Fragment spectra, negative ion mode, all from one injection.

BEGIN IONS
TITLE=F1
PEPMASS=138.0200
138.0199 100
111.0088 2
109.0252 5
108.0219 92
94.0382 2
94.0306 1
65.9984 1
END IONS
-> Tentative formulas, best first: C6H4NO3- 0.73. Top candidate: [M-H]- of C6H5NO3. CE 27.5.

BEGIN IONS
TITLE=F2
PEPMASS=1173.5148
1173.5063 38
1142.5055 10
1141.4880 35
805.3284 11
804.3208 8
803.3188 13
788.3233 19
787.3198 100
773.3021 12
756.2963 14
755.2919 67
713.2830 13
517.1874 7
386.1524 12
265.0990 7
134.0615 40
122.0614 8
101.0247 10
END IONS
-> Neutral losses: CH4O to 1141.4880. Low-mass fragments fit 122.0614 C7H8NO-, 101.0247 C4H5O3-. CE 27.5.

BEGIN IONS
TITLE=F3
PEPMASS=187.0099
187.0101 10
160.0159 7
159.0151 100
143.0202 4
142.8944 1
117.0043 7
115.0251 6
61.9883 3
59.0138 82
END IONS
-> Neutral losses: CO to 159.0151. CE 27.5.

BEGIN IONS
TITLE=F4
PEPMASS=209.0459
209.0456 12 C10H9O5- (precursor)
122.0326 2
121.0297 100 C7H5O2- (C3H4O3 lost)
120.0219 2
91.0192 1
59.0137 1
END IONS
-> [M-H]- of C10H10O5; best candidate, uncertain: 4-[(2-hydroxyethoxy)carbonyl]benzoic acid, O=C(O)c1ccc(C(=O)OCCO)cc1. Likely class: Benzene and substituted derivatives. CE 27.5.
Ranked candidates for C10H10O5 [M-H]-: 4-[(2-hydroxyethoxy)carbonyl]benzoic acid, O=C(O)c1ccc(C(=O)OCCO)cc1 51% | other 49%

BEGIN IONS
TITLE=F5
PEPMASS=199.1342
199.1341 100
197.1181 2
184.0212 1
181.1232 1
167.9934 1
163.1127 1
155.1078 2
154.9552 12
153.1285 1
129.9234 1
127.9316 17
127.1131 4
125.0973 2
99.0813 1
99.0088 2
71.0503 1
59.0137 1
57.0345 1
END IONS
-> Ion formula C11H19O3-; adduct and structure open. CE 27.5.

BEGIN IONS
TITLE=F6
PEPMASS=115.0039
115.0036 9 C4H3O4- (precursor)
72.0172 4
71.2992 3
71.0139 100 C3H3O2- (CO2 lost)
61.3372 2
END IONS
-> C4H3O4-; most likely C4H4O4 as [M-H]-. No structure assigned. CE 27.5.
Ranked candidates for C4H4O4 [M-H]-: Fumaric acid, O=C(O)C=CC(=O)O 16% | 3-hydroxy-4-oxobut-2-enoic acid, O=CC(O)=CC(=O)O 4% | other 80%

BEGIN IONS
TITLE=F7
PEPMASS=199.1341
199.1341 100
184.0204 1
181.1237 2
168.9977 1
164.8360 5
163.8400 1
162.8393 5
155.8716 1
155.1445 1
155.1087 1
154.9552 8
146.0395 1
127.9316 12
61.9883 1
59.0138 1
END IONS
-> Ion formula C11H19O3-; adduct and structure open. CE 27.5.

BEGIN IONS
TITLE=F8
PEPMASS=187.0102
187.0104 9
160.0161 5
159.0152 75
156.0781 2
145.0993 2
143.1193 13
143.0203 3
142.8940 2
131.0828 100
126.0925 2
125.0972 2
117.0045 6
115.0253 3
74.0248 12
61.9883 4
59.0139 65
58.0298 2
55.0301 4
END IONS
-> Neutral losses: CO to 159.0152. CE 27.5.

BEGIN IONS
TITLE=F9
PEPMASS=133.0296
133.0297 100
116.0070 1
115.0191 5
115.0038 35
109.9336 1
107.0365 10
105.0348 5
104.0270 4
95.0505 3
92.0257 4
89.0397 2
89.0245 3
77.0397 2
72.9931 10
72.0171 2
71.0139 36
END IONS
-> Ion formula C8H5O2-; adduct and structure open. CE 27.5.

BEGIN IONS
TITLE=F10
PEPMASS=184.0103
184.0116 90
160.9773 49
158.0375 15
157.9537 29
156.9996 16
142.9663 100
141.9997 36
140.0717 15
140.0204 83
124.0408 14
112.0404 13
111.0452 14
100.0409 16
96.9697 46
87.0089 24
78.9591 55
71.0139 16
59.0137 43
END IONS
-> Neutral losses: HCN to 156.9996, C2H2O to 141.9997, CO2 to 140.0204. CE 27.5.

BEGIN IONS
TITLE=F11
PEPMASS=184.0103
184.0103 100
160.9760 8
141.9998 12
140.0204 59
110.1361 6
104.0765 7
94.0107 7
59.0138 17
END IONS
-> Neutral losses: C2H2O to 141.9998, CO2 to 140.0204. CE 27.5.

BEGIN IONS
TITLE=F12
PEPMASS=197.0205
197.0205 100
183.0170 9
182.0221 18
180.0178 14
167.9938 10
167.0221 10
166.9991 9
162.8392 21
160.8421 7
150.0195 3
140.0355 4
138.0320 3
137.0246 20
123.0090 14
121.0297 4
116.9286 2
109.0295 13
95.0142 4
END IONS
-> Ion formula C7H5N2O5-; adduct and structure open. CE 27.5.

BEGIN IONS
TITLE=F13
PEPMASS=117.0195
117.0195 11 C4H5O4- (precursor)
99.0089 7 C4H3O3- (H2O lost)
74.0328 2
74.0248 2
73.0295 100 C3H5O2- (CO2 lost)
72.0092 1
70.9288 1
55.0190 1
END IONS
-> [M-H]- of C4H6O4, probably Succinic acid, O=C(O)CCC(=O)O. CE 27.5.
Ranked candidates for C4H6O4 [M-H]-: Succinic acid, O=C(O)CCC(=O)O 77% | other 23%

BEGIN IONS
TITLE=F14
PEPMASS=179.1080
179.1082 3 C11H15O2- (precursor)
164.0482 2
161.0459 6
137.0245 2
136.0484 4
135.1183 4 C10H15- (CO2 lost)
135.0455 100 C8H7O2- (C3H8 lost)
134.0376 5
125.0246 2
121.0299 2
117.0197 2
107.0505 3
101.0245 2
99.0090 3
87.0089 12
85.0296 2
71.0140 4
59.0139 7 C2H3O2-
END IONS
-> C11H15O2-; most likely C11H16O2 as [M-H]-. No structure assigned. CE 27.5.

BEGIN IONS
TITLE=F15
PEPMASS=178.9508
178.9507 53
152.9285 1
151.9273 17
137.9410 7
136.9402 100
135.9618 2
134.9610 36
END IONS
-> Reads as inorganic or metal-containing ion. CE 27.5.

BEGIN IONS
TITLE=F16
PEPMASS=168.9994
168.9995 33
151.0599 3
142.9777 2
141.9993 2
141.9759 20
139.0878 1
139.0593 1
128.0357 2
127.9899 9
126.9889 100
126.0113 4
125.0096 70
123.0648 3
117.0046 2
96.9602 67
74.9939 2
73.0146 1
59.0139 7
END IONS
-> Probably not a sample metabolite as such: magnesium adduct ion, MgC5H5O5-. CE 27.5.

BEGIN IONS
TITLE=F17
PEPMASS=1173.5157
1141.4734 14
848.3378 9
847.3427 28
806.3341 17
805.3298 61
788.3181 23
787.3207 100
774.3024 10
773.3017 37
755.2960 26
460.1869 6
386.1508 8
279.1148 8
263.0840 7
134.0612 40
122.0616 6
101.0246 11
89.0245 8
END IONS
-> Low-mass fragments fit 122.0616 C7H8NO-, 101.0246 C4H5O3-, 89.0245 C3H5O3-. CE 27.5.

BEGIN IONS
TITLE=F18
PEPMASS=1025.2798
521.1300 6
359.0776 29 C18H15O8-
341.0896 16 C15H17O9-
341.0656 19
315.0882 7 C17H15O6-
297.0772 17 C17H13O5-
271.0977 14 C16H15O4-
244.0701 7
243.0663 100 C14H11O4-
242.0585 11 C14H10O4-•
241.0508 6 C14H9O4-
179.0351 18 C9H7O4-
161.0607 5 C10H9O2-
161.0246 65 C9H5O3-
135.0455 18 C8H7O2-
133.0298 20 C8H5O2-
121.0297 10 C7H5O2-
109.0296 10 C6H5O2-
END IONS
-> Tentative composition C45H53O27-. CE 27.5.

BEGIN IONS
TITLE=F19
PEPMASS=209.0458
209.0457 10 C10H9O5- (precursor)
136.0167 1
122.0329 2
121.0297 100 C7H5O2- (C3H4O3 lost)
120.0218 2
91.0190 2
END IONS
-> [M-H]- of C10H10O5; best candidate, uncertain: 4-[(2-hydroxyethoxy)carbonyl]benzoic acid, O=C(O)c1ccc(C(=O)OCCO)cc1. Likely class: Benzene and substituted derivatives. CE 27.5.
Ranked candidates for C10H10O5 [M-H]-: 4-[(2-hydroxyethoxy)carbonyl]benzoic acid, O=C(O)c1ccc(C(=O)OCCO)cc1 51% | other 49%

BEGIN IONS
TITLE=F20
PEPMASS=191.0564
191.0562 48 C7H11O6- (precursor)
148.9499 16
131.0351 7 C5H7O4- (C2H4O2 lost)
129.0195 8 C5H5O4- (C2H6O2 lost)
124.0169 5
112.9882 9 C4HO4- (C3H10O2 lost)
111.0089 100 C5H3O3- (C2H8O3 lost)
101.0246 3
99.0092 3
93.0348 3
92.9600 6
87.0089 61 C3H3O3-
85.0296 46 C4H5O2-
72.9931 12 C2HO3-
71.0139 9 C3H3O2-
67.0190 4
59.0138 9 C2H3O2- acetate or sugar cross-ring ion
57.0345 9 C3H5O-
END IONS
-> [M-H]- of C7H12O6, probably Quinic acid, O=C(O)C1(O)CC(O)C(O)C(O)C1. Likely class: Organooxygen compounds. CE 27.5.
Ranked candidates for C7H12O6 [M-H]-: Quinic acid, O=C(O)C1(O)CC(O)C(O)C(O)C1 78% | other 22%

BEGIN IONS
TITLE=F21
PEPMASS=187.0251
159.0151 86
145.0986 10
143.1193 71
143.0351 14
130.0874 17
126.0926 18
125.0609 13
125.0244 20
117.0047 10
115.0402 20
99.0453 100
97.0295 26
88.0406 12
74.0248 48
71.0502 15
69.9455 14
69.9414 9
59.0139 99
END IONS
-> C7H7O6-; most likely C7H8O6 as [M-H]-. No structure assigned. CE 27.5.

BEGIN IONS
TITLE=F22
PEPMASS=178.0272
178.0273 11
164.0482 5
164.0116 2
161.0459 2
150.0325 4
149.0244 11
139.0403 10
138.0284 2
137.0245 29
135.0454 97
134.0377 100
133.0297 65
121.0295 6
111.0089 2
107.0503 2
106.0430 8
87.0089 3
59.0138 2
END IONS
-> Neutral losses: CO2 to 134.0377. Low-mass fragments fit 149.0244 C8H5O3-. CE 27.5.

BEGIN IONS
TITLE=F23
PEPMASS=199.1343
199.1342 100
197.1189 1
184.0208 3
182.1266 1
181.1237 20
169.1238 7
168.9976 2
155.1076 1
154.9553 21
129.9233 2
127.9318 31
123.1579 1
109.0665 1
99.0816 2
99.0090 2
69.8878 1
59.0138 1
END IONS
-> Ion formula C11H19O3-; adduct and structure open. CE 27.5.

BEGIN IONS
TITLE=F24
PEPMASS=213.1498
213.1497 100 C12H21O3- (precursor)
211.1346 1
197.9916 1
196.1425 1
195.1391 26 C12H19O2- (H2O lost)
184.1425 1
183.1391 32 C11H19O2- (CH2O lost)
59.0136 1
END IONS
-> C12H21O3-; most likely C12H22O3 as [M-H]-. No structure assigned. CE 27.5.

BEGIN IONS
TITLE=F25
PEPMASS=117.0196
117.0196 11 C4H5O4- (precursor)
99.9260 4
99.0089 9 C4H3O3- (H2O lost)
74.0327 4
73.0296 100 C3H5O2- (CO2 lost)
55.0187 1
END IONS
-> [M-H]- of C4H6O4, probably Succinic acid, O=C(O)CCC(=O)O. CE 27.5.
Ranked candidates for C4H6O4 [M-H]-: Succinic acid, O=C(O)CCC(=O)O 73% | other 27%
